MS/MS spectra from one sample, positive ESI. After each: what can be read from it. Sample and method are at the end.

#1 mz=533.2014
353.138,"17" C21H21O5+
341.138,"27" C20H21O5+
326.115,"2"
322.119,"2"
321.112,"15" C20H17O4+
309.112,"16" C19H17O4+
293.116,"3"
289.085,"6" C19H13O3+
281.117,"10" C18H17O3+
261.090,"3"
249.090,"2"
209.080,"2"
199.075,"8" C13H11O2+
191.070,"13" C11H11O3+
189.091,"2"
187.075,"26" C12H11O2+
175.075,"23" C11H11O2+
167.070,"100" C9H11O3+
161.059,"11" C10H9O2+
153.054,"2"
107.049,"4"
Assignment: [M+H-H2O]+ of C27H34O12; a weak lead is COc1cc(C2Oc3c(OC)cc(C=CCO)cc3C2COC2OC(CO)C(O)C(O)C2O)cc(OC)c1O or something close to it. Estimated probability 0.51. Elutes at 6.5 min.

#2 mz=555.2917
555.291,"5" C25H48O11P+ (precursor)
537.283,"2"
401.290,"5" C22H41O6+
393.239,"8" C19H38O6P+
383.278,"2"
317.063,"7" C9H18O10P+
313.273,"83" C19H37O3+
239.236,"13" C16H31O+
155.010,"100" C3H8O5P+
137.133,"2"
123.117,"5" C9H15+
109.101,"7" C8H13+
109.029,"5" C6H5O2+
98.984,"10" H4O4P+
97.101,"5" C7H13+
95.086,"8" C7H11+
85.102,"6" C6H13+
83.086,"5" C6H11+
81.070,"5" C6H9+
81.034,"3"
71.086,"8" C5H11+
69.071,"2"
57.071,"8" C4H9+
Assignment: Probably LPI 16:0, C25H49O12P, as [M+H-H2O]+. Estimated probability 0.72. Elutes at 6.6 min.

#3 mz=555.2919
537.280,"2"
401.287,"5"
393.238,"7"
383.280,"2"
317.062,"8" C9H18O10P+
313.273,"73" C19H37O3+
261.037,"3"
243.027,"3"
239.236,"12" C16H31O+
155.010,"100" C3H8O5P+
123.117,"4"
109.102,"6" C8H13+
109.029,"5" C6H5O2+
98.984,"10" H4O4P+
97.101,"3"
95.086,"9" C7H11+
85.102,"5" C6H13+
83.086,"4" C6H11+
81.070,"5" C6H9+
71.086,"9" C5H11+
69.070,"3"
57.071,"8" C4H9+
Assignment: Probably LPI 16:0, C25H49O12P, as [M+H-H2O]+. Estimated probability 0.72. Elutes at 6.6 min.

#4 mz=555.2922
537.278,"3"
401.289,"6" C22H41O6+
393.239,"8" C19H38O6P+
375.142,"3"
334.286,"2"
317.062,"9"
313.273,"73" C19H37O3+
243.026,"2"
239.237,"11" C16H31O+
163.039,"64" C9H7O3+
155.010,"100" C3H8O5P+
127.039,"3"
123.117,"3"
109.101,"8" C8H13+
109.029,"5" C6H5O2+
98.984,"8" H4O4P+
97.101,"3"
95.086,"9" C7H11+
85.102,"6" C6H13+
83.086,"6" C6H11+
81.070,"6" C6H9+
81.034,"2"
71.086,"9" C5H11+
69.071,"2"
57.071,"10" C4H9+
Assignment: Probably LPI 16:0, C25H49O12P, as [M+H-H2O]+. Estimated probability 0.71. Elutes at 6.6 min.

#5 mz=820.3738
747.703,"3"
529.789,"3"
425.196,"10" C25H29O6+
413.195,"80" C24H29O6+
381.169,"63" C23H25O5+
369.133,"7" C21H21O6+
353.176,"3"
351.123,"17" C21H19O5+
341.137,"9" C20H21O5+
340.129,"4"
339.122,"81" C20H19O5+
337.146,"3"
321.111,"3"
319.096,"3"
309.111,"4" C19H17O4+
307.096,"31" C19H15O4+
303.159,"11" C18H23O4+
289.143,"2"
233.081,"3"
229.086,"4"
217.085,"4"
216.077,"8"
215.069,"3"
209.080,"3"
191.069,"3"
187.075,"5" C12H11O2+
179.070,"4"
175.075,"4"
167.070,"10" C9H11O3+
153.054,"100" C8H9O3+
151.076,"2"
128.845,"2"
125.060,"3"
111.045,"3"
Assignment: Best ion formula, uncertain: C41H58NO16+. Estimated probability 0.56. Elutes at 6.6 min.

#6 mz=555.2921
537.281,"7" C25H46O10P+ loss of H2O
401.289,"7" C22H41O6+
393.239,"13" C19H38O6P+
375.144,"12"
317.063,"12" C9H18O10P+
313.273,"100" C19H37O3+
261.035,"2"
239.237,"13" C16H31O+
163.039,"88" C9H7O3+
155.010,"94" C3H8O5P+
137.132,"2"
109.101,"5" C8H13+
109.028,"3"
98.984,"7" H4O4P+
95.086,"8" C7H11+
85.102,"4"
83.086,"5" C6H11+
81.070,"4" C6H9+
Assignment: A weak lead: LPI 16:0, C25H49O12P, [M+H-H2O]+. Estimated probability 0.69. Elutes at 6.6 min.

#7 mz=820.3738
747.755,"5"
489.191,"3"
443.206,"3"
425.195,"10" C25H29O6+
413.195,"78" C24H29O6+
406.141,"3"
381.215,"5"
381.169,"58" C23H25O5+
370.142,"3"
369.132,"8"
353.176,"3"
353.136,"3"
351.121,"15"
341.138,"11" C20H21O5+
340.130,"5"
339.122,"77" C20H19O5+
309.937,"3"
309.113,"4"
307.096,"26" C19H15O4+
303.158,"11" C18H23O4+
279.101,"3"
233.080,"3"
229.086,"6" C14H13O3+
216.078,"12" C13H12O3+•
191.070,"4"
187.074,"4"
179.069,"3"
167.071,"10" C9H11O3+
161.060,"3"
155.093,"3"
153.054,"100" C8H9O3+
125.060,"3"
75.069,"2"
67.917,"2"
61.998,"2"
Assignment: Best ion formula, uncertain: C41H58NO16+. Estimated probability 0.56. Elutes at 6.6 min.

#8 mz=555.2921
537.283,"4"
495.220,"5"
401.289,"5" C22H41O6+
393.239,"8" C19H38O6P+
317.063,"9" C9H18O10P+
313.273,"77" C19H37O3+
243.027,"3"
239.236,"12" C16H31O+
163.039,"6" C9H7O3+
155.010,"100" C3H8O5P+
137.132,"3"
127.039,"2"
123.117,"5" C9H15+
109.102,"7" C8H13+
109.029,"6" C6H5O2+
98.984,"9" H4O4P+
97.101,"3"
95.086,"9" C7H11+
85.102,"6" C6H13+
83.086,"6" C6H11+
81.070,"7" C6H9+
81.034,"3"
71.086,"9" C5H11+
69.071,"2"
67.055,"3"
57.071,"8" C4H9+
Assignment: Probably LPI 16:0, C25H49O12P, as [M+H-H2O]+. Estimated probability 0.72. Elutes at 6.6 min.

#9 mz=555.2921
537.280,"2"
495.219,"4"
401.290,"5" C22H41O6+
393.238,"6"
383.277,"2"
317.063,"6" C9H18O10P+
313.273,"76" C19H37O3+
261.035,"2"
239.236,"14" C16H31O+
155.010,"100" C3H8O5P+
137.132,"3"
123.117,"3"
109.101,"5" C8H13+
109.029,"6" C6H5O2+
99.045,"3"
98.984,"8" H4O4P+
97.102,"3"
95.086,"11" C7H11+
85.102,"5" C6H13+
83.086,"6" C6H11+
81.070,"5" C6H9+
71.086,"8" C5H11+
69.070,"3"
57.071,"7" C4H9+
Assignment: Probably LPI 16:0, C25H49O12P, as [M+H-H2O]+. Estimated probability 0.72. Elutes at 6.7 min.

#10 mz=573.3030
393.237,"2"
334.313,"3"
334.279,"3"
317.063,"3"
313.273,"100" C19H37O3+
239.237,"4"
155.010,"17" C3H8O5P+
123.117,"2"
121.101,"3"
109.101,"3"
97.102,"4"
95.086,"5" C7H11+
85.101,"3"
83.086,"5" C6H11+
81.070,"5" C6H9+
71.086,"6" C5H11+
69.070,"3"
67.055,"3"
57.071,"6" C4H9+
Assignment: Probably LPI 16:0, C25H49O12P, as [M+H]+. Estimated probability 0.76. Elutes at 6.7 min.

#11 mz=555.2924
401.288,"4"
393.240,"9" C19H38O6P+
317.063,"9" C9H18O10P+
313.273,"69" C19H37O3+
243.026,"2"
239.237,"13" C16H31O+
163.039,"2"
155.010,"100" C3H8O5P+
123.117,"5" C9H15+
109.102,"6" C8H13+
109.028,"4" C6H5O2+
98.984,"9" H4O4P+
97.102,"3"
95.086,"13" C7H11+
85.101,"5" C6H13+
83.086,"5" C6H11+
81.070,"6" C6H9+
81.034,"2"
71.086,"6" C5H11+
69.071,"3"
57.071,"7" C4H9+
Assignment: Probably LPI 16:0, C25H49O12P, as [M+H-H2O]+. Estimated probability 0.72. Elutes at 6.7 min.

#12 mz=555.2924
401.290,"5" C22H41O6+
393.239,"6" C19H38O6P+
317.063,"8" C9H18O10P+
313.273,"74" C19H37O3+
239.236,"13" C16H31O+
163.039,"2"
155.010,"100" C3H8O5P+
137.132,"3"
123.117,"5" C9H15+
109.101,"5" C8H13+
109.028,"6" C6H5O2+
98.984,"8" H4O4P+
97.101,"4" C7H13+
95.086,"10" C7H11+
85.102,"5" C6H13+
83.086,"7" C6H11+
81.070,"5" C6H9+
71.086,"10" C5H11+
69.071,"3"
67.055,"2"
57.071,"9" C4H9+
Assignment: Probably LPI 16:0, C25H49O12P, as [M+H-H2O]+. Estimated probability 0.72. Elutes at 6.7 min.

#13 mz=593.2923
593.291,"100" C29H46NaO11+ (precursor)
575.281,"11" C29H44NaO10+ loss of H2O
549.300,"22"
507.293,"5" C26H44NaO8+ loss of C3H2O3
345.239,"23" C20H34NaO3+
329.245,"23" C20H34NaO2+
327.229,"41" C20H32NaO2+
289.052,"66" C9H14NaO9+
287.037,"25" C9H12NaO9+
243.046,"3"
155.117,"3"
72.943,"2"
Assignment: [M+Na]+ of C29H46O11; a weak lead is C=C1C(OC2OC(COC(=O)CC(=O)O)C(O)C(O)C2O)CC2C(C)(C)C(O)CCC2(C)C1CCC(C)=CCO or something close to it. Estimated probability 0.52. Elutes at 6.7 min.
Chance of each structure for C29H46O11 [M+Na]+: C=C1C(OC2OC(COC(=O)CC(=O)O)C(O)C(O)C2O)CC2C(C)(C)C(O)CCC2(C)C1CCC(C)=CCO 0.30; not listed 0.70

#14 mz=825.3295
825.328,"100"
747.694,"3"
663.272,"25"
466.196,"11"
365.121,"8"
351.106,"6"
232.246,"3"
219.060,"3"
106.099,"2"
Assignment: Best ion formula, uncertain: C38H58KO17+. This ion alone may not settle the call. Elutes at 6.7 min.

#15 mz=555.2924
537.283,"2"
401.288,"4"
393.237,"7"
317.064,"8" C9H18O10P+
313.273,"74" C19H37O3+
243.026,"2"
239.237,"12" C16H31O+
155.010,"100" C3H8O5P+
123.117,"6" C9H15+
109.101,"7" C8H13+
109.029,"5" C6H5O2+
98.984,"8" H4O4P+
97.101,"4" C7H13+
95.086,"10" C7H11+
85.102,"5" C6H13+
83.086,"7" C6H11+
81.070,"5" C6H9+
81.034,"2"
71.086,"9" C5H11+
69.070,"3"
57.071,"9" C4H9+
Assignment: Probably LPI 16:0, C25H49O12P, as [M+H-H2O]+. Estimated probability 0.72. Elutes at 6.7 min.

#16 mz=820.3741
747.739,"15"
648.712,"8"
446.119,"8"
425.197,"11" C25H29O6+
413.196,"68" C24H29O6+
381.167,"60"
369.133,"10" C21H21O6+
351.121,"14"
341.139,"16"
339.122,"66" C20H19O5+
307.097,"35" C19H15O4+
303.160,"10" C18H23O4+
216.078,"9"
214.776,"8"
167.070,"19" C9H11O3+
153.054,"100" C8H9O3+
138.984,"8"
Assignment: Best ion formula, uncertain: C41H58NO16+. Estimated probability 0.56. Elutes at 6.7 min.

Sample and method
Source: Silphium terebinthinaceum
MS platform: Orbitrap Fusion
Material: leaf
Setting: botanical garden, adult live plants
Project: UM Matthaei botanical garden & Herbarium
